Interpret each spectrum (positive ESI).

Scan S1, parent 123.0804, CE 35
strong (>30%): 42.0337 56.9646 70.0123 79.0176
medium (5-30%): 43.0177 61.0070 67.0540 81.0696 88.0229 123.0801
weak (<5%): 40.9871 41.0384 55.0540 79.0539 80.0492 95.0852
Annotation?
C8H11O+; most likely C8H10O as [M+H]+. No structure assigned. Some main peaks are unassigned, so the spectrum may be mixed. Retention time: 8.3 min.

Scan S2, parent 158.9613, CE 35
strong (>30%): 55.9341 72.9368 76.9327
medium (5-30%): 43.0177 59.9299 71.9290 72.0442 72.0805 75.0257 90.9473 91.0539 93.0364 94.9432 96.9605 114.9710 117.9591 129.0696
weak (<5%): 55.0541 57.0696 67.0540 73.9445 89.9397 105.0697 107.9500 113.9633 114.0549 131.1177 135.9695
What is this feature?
Reads as iron adduct ion (FeC3H5NO3+). Retention time: 8.3 min.

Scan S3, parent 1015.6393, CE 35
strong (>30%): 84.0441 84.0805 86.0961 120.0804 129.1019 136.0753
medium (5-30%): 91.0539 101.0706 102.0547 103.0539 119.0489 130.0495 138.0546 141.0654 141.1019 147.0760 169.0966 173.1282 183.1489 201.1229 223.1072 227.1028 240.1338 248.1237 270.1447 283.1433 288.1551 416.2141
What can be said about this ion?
Fragments with one fitting formula: 173.1282 C8H17N2O2+, 169.0966 C8H13N2O2+, 147.0760 C5H11N2O3+, 141.1019 C7H13N2O+, 141.0654 C6H9N2O2+, 138.0546 C7H8NO2+, 136.0753 C8H10NO+, 130.0495 C5H8NO3+, 129.1019 C6H13N2O+, 120.0804 C8H10N+, 103.0539 C8H7+, 102.0547 C4H8NO2+, 101.0706 C4H9N2O+, 91.0539 C7H7+, 86.0961 C5H12N+, 84.0805 C5H10N+, 84.0441 C4H6NO+. No formula scored well. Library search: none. The spectrum may be mixed. Retention time: 8.3 min.

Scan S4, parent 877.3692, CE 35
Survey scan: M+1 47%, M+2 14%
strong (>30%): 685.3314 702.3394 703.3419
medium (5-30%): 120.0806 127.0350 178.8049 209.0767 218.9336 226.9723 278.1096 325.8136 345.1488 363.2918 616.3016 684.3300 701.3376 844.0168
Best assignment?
Tentatively CCC(C(C)OC1OC(C(=O)O)C(O)C(O)C1O)n1ncn(-c2ccc(N3CCN(c4ccc(OCC5COC(Cn6cncn6)(c6ccc(F)cc6F)C5)cc4)CC3)cc2)c1=O or a related isomer (C43H50F2N8O10, [M+H]+). This scan alone may not settle the call. Retention time: 8.4 min.
Structure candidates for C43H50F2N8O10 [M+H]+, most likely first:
  CCC(C(C)OC1OC(C(=O)O)C(O)C(O)C1O)n1ncn(-c2ccc(N3CCN(c4ccc(OCC5COC(Cn6cncn6)(c6ccc(F)cc6F)C5)cc4)CC3)cc2)c1=O (57%)
  CCC(C(C)O)n1ncn(-c2ccc(N3CCN(c4ccc(OCC5COC(Cn6c[n+](C7OC(C(=O)[O-])C(O)C(O)C7O)cn6)(c6ccc(F)cc6F)C5)cc4)CC3)cc2)c1=O (5%)
  none of these (38%)

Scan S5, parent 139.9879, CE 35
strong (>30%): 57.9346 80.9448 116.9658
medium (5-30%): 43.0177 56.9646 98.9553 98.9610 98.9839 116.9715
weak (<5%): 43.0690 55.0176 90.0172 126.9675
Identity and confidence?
Likely inorganic or metal-containing ion. Retention time: 8.4 min.

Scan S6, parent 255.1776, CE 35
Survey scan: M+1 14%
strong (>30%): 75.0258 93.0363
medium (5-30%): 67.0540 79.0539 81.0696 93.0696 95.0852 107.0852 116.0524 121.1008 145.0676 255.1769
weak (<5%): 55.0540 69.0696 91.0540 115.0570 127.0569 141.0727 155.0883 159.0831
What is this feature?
Formula candidates: C15H27OS+ (score 0.74, explains 96%). If C15H27OS+: main product ions: 159.0831 C8H15OS+, 145.0676 C7H13OS+, 121.1008 C9H13+, 107.0852 C8H11+, 95.0852 C7H11+, 93.0696 C7H9+, 93.0363 C3H9OS+, 81.0696 C6H9+, 79.0539 C6H7+, 75.0258 C3H7S+, 67.0540 C5H7+. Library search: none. Retention time: 8.4 min.

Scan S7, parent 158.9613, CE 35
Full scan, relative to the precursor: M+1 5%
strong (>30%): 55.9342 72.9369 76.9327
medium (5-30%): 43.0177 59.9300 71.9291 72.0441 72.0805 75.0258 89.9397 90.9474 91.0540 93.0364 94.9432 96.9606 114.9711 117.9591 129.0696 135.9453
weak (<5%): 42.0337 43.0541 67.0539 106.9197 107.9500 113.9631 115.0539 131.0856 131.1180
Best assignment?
Reads as iron adduct ion (FeC3H5NO3+). Retention time: 8.4 min.

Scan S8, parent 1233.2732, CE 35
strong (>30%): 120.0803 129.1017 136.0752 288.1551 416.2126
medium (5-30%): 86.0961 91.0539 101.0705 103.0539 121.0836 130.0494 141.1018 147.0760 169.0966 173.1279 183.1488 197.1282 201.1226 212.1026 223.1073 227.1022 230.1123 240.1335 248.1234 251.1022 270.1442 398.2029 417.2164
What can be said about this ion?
Fragments with one fitting formula: 173.1279 C8H17N2O2+, 169.0966 C8H13N2O2+, 147.0760 C5H11N2O3+, 141.1018 C7H13N2O+, 136.0752 C8H10NO+, 130.0494 C5H8NO3+, 129.1017 C6H13N2O+, 120.0803 C8H10N+, 103.0539 C8H7+, 101.0705 C4H9N2O+, 91.0539 C7H7+, 86.0961 C5H12N+. No formula scored well. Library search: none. The spectrum may be mixed. Retention time: 8.3 min.

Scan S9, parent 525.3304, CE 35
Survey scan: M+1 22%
strong (>30%): 184.0732 [C5H15NO4P+]
medium (5-30%): 86.0962 [C5H12N+]
weak (<5%): 104.1067 124.9996 [C2H6O4P+] 525.3314 [precursor]
What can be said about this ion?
Probably PC 16:1, C24H46NO8P, as [M+NH4]+. Retention time: 8.4 min.

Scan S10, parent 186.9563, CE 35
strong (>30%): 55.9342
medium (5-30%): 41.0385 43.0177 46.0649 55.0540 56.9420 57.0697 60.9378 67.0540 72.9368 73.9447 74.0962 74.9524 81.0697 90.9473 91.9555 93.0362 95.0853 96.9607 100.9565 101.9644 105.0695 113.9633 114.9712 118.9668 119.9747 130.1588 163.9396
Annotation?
Likely inorganic or metal-containing ion. Retention time: 8.3 min.

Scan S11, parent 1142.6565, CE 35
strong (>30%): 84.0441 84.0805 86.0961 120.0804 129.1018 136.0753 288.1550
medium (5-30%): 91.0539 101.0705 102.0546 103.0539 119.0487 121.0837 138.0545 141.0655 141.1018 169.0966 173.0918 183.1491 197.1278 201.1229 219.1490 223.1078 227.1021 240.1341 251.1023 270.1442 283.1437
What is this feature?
Fragments with one fitting formula: 173.0918 C7H13N2O3+, 169.0966 C8H13N2O2+, 141.1018 C7H13N2O+, 141.0655 C6H9N2O2+, 138.0545 C7H8NO2+, 136.0753 C8H10NO+, 129.1018 C6H13N2O+, 120.0804 C8H10N+, 103.0539 C8H7+, 102.0546 C4H8NO2+, 101.0705 C4H9N2O+, 91.0539 C7H7+, 86.0961 C5H12N+, 84.0805 C5H10N+, 84.0441 C4H6NO+. No formula scored well. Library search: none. The spectrum may be mixed. Retention time: 8.3 min.

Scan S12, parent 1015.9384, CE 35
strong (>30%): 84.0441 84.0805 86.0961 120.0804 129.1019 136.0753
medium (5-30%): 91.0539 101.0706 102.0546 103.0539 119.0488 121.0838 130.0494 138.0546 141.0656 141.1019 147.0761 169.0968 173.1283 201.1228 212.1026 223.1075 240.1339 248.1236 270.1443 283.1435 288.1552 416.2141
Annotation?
Fragments with one fitting formula: 173.1283 C8H17N2O2+, 169.0968 C8H13N2O2+, 147.0761 C5H11N2O3+, 141.1019 C7H13N2O+, 141.0656 C6H9N2O2+, 138.0546 C7H8NO2+, 136.0753 C8H10NO+, 130.0494 C5H8NO3+, 129.1019 C6H13N2O+, 120.0804 C8H10N+, 103.0539 C8H7+, 102.0546 C4H8NO2+, 101.0706 C4H9N2O+, 91.0539 C7H7+, 86.0961 C5H12N+, 84.0805 C5H10N+, 84.0441 C4H6NO+. No formula scored well. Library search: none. The spectrum may be mixed. Retention time: 8.4 min.

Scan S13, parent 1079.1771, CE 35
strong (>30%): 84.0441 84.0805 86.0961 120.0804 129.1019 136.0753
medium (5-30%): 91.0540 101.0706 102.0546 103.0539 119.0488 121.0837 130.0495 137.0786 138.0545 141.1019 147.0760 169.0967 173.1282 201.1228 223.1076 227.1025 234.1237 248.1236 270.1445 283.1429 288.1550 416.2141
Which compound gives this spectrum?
Fragments with one fitting formula: 173.1282 C8H17N2O2+, 169.0967 C8H13N2O2+, 147.0760 C5H11N2O3+, 141.1019 C7H13N2O+, 138.0545 C7H8NO2+, 136.0753 C8H10NO+, 130.0495 C5H8NO3+, 129.1019 C6H13N2O+, 120.0804 C8H10N+, 103.0539 C8H7+, 102.0546 C4H8NO2+, 101.0706 C4H9N2O+, 91.0540 C7H7+, 86.0961 C5H12N+, 84.0805 C5H10N+, 84.0441 C4H6NO+. No formula scored well. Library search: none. The spectrum may be mixed. Retention time: 8.3 min.

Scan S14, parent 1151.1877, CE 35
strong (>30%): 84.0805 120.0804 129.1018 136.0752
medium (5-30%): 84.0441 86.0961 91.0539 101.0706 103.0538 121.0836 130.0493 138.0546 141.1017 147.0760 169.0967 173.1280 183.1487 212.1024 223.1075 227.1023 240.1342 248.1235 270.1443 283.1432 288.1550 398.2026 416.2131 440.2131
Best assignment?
Fragments with one fitting formula: 173.1280 C8H17N2O2+, 169.0967 C8H13N2O2+, 147.0760 C5H11N2O3+, 141.1017 C7H13N2O+, 138.0546 C7H8NO2+, 136.0752 C8H10NO+, 130.0493 C5H8NO3+, 129.1018 C6H13N2O+, 120.0804 C8H10N+, 103.0538 C8H7+, 101.0706 C4H9N2O+, 91.0539 C7H7+, 86.0961 C5H12N+, 84.0805 C5H10N+, 84.0441 C4H6NO+. No formula scored well. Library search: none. The spectrum may be mixed. Retention time: 8.3 min.

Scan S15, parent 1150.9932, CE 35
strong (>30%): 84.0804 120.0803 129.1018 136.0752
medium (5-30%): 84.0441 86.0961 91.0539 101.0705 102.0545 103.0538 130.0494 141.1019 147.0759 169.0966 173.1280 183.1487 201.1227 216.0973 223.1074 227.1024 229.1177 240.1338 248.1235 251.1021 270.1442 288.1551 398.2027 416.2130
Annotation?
Fragments with one fitting formula: 173.1280 C8H17N2O2+, 169.0966 C8H13N2O2+, 147.0759 C5H11N2O3+, 141.1019 C7H13N2O+, 136.0752 C8H10NO+, 130.0494 C5H8NO3+, 129.1018 C6H13N2O+, 120.0803 C8H10N+, 103.0538 C8H7+, 102.0545 C4H8NO2+, 101.0705 C4H9N2O+, 91.0539 C7H7+, 86.0961 C5H12N+, 84.0804 C5H10N+, 84.0441 C4H6NO+. No formula scored well. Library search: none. The spectrum may be mixed. Retention time: 8.3 min.

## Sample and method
Species: Homo sapiens
Acquired on: Thermo Orbitrap Fusion Lumos Tribrid
Sample metadata: material: bone marrow serum; method: reversed-phase positive; clinical group: leukemia, long-term responder to CD19 CAR T therapy; time: day 28 after CAR T infusion; treatment: CD19 CAR T cell therapy; outcome: Long-term responders
Dataset: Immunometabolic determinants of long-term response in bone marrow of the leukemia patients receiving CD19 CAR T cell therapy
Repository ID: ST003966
